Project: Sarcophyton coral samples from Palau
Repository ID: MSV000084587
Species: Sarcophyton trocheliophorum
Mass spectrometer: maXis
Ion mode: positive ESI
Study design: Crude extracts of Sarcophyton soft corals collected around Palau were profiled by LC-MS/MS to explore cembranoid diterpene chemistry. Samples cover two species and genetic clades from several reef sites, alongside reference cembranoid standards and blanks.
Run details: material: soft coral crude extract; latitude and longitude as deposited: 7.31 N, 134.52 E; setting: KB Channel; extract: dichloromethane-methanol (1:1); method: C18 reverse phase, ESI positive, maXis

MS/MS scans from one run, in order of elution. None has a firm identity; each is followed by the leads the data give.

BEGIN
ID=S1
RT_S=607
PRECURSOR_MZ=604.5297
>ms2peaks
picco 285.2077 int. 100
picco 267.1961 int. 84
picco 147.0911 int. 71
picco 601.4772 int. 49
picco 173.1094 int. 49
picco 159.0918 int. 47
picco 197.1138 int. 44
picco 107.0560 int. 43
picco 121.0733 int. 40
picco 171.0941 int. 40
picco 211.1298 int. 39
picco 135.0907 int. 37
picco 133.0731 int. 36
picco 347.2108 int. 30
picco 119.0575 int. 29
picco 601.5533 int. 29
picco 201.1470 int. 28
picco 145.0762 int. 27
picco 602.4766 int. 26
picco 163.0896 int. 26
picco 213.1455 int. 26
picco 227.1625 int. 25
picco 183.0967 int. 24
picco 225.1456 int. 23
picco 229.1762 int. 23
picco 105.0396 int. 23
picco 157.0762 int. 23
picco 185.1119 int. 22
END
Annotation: Small ions: 157.0762 C10H9N2+.

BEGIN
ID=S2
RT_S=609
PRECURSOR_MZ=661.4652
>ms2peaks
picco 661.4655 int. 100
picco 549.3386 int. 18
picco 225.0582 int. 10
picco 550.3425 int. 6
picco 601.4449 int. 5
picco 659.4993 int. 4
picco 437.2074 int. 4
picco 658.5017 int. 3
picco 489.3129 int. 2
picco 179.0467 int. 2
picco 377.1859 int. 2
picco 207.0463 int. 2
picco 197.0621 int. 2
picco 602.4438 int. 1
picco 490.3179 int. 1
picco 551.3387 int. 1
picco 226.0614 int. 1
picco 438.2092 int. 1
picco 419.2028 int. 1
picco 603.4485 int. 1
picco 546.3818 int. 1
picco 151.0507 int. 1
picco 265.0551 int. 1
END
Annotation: Ion formula probably C37H66NaO8+.

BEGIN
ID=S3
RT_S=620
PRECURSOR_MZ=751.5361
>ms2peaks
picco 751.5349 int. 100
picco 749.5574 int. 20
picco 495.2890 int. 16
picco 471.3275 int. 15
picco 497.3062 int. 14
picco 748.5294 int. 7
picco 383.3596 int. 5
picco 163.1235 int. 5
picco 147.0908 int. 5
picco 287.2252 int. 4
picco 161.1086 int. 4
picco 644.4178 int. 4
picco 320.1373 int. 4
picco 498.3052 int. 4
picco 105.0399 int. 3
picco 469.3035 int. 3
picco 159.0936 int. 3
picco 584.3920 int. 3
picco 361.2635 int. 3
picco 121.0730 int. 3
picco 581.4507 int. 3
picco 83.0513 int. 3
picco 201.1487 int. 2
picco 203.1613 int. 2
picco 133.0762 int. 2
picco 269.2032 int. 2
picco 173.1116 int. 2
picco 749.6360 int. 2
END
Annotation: Small ions: 163.1235 C10H15N2+, 133.0762 C8H9N2+.

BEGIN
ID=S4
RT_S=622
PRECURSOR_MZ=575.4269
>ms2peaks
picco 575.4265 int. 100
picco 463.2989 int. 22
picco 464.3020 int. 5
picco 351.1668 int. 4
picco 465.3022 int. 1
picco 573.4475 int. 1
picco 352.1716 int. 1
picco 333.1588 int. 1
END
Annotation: Ranked ion formulas (unconfirmed): C42H55O+ (score 0.13, explains 37%).

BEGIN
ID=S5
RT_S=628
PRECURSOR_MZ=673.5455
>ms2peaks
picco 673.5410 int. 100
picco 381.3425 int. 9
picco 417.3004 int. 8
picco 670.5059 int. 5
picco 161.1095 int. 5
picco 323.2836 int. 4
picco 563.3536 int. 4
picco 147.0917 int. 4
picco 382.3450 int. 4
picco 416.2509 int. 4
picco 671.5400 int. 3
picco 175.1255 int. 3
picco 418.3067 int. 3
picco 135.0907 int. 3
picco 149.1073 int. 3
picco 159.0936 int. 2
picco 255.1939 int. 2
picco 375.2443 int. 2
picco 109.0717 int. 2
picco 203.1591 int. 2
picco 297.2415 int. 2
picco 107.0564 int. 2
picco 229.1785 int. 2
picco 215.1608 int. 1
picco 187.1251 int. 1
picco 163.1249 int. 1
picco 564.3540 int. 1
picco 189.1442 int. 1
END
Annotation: Small ions: 149.1073 C9H13N2+.

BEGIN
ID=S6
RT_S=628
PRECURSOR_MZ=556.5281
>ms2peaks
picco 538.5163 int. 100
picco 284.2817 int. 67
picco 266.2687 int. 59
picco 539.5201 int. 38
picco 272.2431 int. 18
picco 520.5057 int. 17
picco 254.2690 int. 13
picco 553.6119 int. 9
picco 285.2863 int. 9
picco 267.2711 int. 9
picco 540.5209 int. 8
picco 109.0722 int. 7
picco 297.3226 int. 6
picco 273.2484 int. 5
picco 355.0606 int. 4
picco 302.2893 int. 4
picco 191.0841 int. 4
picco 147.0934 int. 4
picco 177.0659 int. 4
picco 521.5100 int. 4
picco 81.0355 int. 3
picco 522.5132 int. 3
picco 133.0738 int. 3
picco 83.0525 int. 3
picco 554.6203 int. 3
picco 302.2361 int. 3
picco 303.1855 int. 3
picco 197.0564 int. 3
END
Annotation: Precursor loses H2O to 538.5163, 2 H2O to 520.5057.

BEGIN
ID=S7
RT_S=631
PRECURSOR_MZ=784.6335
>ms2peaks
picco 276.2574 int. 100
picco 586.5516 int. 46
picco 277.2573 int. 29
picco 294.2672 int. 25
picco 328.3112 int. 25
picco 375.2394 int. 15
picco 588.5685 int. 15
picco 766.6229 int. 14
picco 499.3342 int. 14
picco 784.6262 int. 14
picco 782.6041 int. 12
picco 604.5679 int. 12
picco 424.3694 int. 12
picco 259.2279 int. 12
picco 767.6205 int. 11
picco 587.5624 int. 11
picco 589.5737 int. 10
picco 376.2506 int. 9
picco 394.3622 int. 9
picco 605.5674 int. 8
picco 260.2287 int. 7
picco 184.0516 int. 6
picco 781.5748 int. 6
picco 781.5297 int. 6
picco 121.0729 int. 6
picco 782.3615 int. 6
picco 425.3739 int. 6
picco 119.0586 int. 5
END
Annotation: Precursor loses H2O to 766.6229, C6H12O6 to 604.5679.

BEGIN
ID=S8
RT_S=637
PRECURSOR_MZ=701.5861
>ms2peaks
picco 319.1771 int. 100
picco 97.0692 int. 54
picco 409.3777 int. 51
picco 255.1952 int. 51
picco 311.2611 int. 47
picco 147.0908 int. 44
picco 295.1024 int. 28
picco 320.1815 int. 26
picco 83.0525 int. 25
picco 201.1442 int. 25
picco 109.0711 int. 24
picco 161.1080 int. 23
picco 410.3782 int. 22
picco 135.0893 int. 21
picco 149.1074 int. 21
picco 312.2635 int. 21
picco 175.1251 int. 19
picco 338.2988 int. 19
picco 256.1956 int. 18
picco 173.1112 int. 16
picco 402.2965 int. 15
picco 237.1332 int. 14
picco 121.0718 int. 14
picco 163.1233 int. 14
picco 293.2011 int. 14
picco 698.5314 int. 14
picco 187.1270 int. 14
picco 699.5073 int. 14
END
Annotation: Small ions: 163.1233 C10H15N2+, 149.1074 C9H13N2+.

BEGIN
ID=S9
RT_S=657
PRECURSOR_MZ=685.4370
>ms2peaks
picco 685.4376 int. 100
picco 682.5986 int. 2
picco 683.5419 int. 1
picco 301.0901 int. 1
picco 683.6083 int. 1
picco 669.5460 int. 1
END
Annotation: The ion is C42H63NaO4P+. This ion alone may not settle the call.

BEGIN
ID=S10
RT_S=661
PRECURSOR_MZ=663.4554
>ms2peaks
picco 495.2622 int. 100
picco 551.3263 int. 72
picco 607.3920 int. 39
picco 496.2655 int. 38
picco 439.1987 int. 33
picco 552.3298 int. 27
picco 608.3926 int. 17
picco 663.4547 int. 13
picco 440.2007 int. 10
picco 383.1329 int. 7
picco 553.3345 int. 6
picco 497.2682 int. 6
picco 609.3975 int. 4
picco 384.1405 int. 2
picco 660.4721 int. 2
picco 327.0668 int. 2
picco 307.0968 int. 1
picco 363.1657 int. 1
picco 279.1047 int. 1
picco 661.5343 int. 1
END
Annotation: The ion is C42H64O4P+. This scan alone may not settle the call.

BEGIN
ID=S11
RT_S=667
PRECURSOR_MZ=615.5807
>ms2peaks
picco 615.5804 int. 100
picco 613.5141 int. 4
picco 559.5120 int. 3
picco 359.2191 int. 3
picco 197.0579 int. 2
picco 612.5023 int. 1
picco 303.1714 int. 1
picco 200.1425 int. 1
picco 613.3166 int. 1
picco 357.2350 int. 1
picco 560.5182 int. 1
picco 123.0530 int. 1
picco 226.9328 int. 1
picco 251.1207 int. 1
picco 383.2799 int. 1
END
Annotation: Likely inorganic or metal-containing ion. This scan alone may not settle the call. Estimated probability 0.78.

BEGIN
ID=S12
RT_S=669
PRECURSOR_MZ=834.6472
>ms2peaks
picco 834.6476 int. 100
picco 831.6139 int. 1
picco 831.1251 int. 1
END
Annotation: Ion formula probably C47H89NNaO9+. This ion alone may not settle the call.

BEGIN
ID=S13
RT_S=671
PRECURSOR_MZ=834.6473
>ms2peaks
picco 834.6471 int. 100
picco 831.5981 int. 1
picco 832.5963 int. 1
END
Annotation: Ion formula probably C47H89NNaO9+. This ion alone may not settle the call.

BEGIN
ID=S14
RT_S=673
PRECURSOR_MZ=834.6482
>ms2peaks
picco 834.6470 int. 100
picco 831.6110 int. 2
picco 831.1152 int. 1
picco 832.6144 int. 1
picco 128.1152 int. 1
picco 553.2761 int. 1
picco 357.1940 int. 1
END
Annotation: Ion formula probably C47H89NNaO9+. This ion alone may not settle the call.

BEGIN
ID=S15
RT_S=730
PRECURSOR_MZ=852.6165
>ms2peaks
picco 667.6036 int. 100 C45H79O3+
picco 668.6076 int. 54
picco 669.6079 int. 12
picco 85.0675 int. 7
picco 665.5857 int. 7
picco 428.3114 int. 7
picco 425.2966 int. 4
picco 666.5939 int. 4 C41H81NO3P+
picco 253.2753 int. 3
picco 141.1377 int. 3
picco 71.0507 int. 3
picco 113.1021 int. 3
picco 99.0839 int. 3
picco 183.1905 int. 3
picco 184.0518 int. 3
picco 407.2865 int. 3
picco 155.1558 int. 2
picco 309.3031 int. 2
picco 127.1223 int. 2
picco 226.9328 int. 2
picco 670.6211 int. 2
picco 169.1707 int. 2
picco 426.3000 int. 2
picco 197.2068 int. 2
picco 429.3141 int. 2
picco 415.3123 int. 2
picco 145.0780 int. 2
picco 850.7023 int. 2
END
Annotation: Ion formula probably C48H87NO9P+. Estimated probability 0.52.

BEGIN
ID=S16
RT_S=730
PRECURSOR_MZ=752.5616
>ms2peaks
picco 361.2655 int. 100
picco 362.2685 int. 30
picco 392.2853 int. 29
picco 689.5017 int. 20
picco 687.4826 int. 18
picco 203.1608 int. 14
picco 307.2875 int. 13
picco 611.5375 int. 10 C41H71O3+
picco 294.3030 int. 10
picco 393.2866 int. 9
picco 688.4835 int. 8
picco 119.0576 int. 7
picco 121.0737 int. 6
picco 129.0289 int. 6
picco 612.5443 int. 6
picco 269.2129 int. 6
picco 95.0544 int. 6
picco 363.2707 int. 5
picco 466.3273 int. 5
picco 91.0222 int. 5
picco 175.1254 int. 5
picco 107.0555 int. 4
picco 157.0756 int. 4
picco 133.0748 int. 4
picco 204.1646 int. 4
picco 308.2924 int. 4
picco 135.0916 int. 4
picco 226.9338 int. 3
END
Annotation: Tentatively the lipid PE O-38:5 (C43H78NO7P, [M+H]+). This scan alone may not settle the call. Estimated probability 0.68.

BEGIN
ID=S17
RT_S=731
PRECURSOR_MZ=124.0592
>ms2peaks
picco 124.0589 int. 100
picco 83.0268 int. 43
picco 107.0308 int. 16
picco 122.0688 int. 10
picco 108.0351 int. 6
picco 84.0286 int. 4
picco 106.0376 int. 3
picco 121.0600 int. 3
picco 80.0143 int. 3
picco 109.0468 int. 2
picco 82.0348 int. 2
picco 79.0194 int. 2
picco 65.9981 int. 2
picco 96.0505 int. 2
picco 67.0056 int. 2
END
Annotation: Ion formula probably C2H7N5Na+. This spectrum alone may not be enough to confirm it.

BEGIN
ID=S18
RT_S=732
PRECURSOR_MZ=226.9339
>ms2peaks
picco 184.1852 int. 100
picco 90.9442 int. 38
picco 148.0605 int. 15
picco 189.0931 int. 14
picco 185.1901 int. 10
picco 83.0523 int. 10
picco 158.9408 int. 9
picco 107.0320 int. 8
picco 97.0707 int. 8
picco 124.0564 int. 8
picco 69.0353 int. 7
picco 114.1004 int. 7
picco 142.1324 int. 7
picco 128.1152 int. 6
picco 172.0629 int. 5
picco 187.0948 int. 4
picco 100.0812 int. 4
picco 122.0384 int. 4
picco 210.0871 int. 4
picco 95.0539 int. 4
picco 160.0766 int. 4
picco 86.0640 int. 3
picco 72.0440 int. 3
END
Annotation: Likely inorganic or metal-containing ion. This scan alone may not settle the call. Estimated probability 0.78.

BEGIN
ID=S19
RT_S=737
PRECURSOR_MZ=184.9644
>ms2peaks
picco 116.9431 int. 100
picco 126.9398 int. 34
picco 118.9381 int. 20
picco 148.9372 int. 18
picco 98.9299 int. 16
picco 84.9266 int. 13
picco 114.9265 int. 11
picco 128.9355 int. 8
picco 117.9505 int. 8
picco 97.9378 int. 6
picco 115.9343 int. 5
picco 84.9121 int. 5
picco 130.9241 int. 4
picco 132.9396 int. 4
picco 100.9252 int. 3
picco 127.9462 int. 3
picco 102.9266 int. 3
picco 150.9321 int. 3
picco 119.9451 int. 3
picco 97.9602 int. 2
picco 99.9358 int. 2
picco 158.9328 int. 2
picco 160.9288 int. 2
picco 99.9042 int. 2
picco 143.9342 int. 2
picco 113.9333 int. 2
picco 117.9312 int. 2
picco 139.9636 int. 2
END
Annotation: Likely inorganic or metal-containing ion. Estimated probability 0.80.
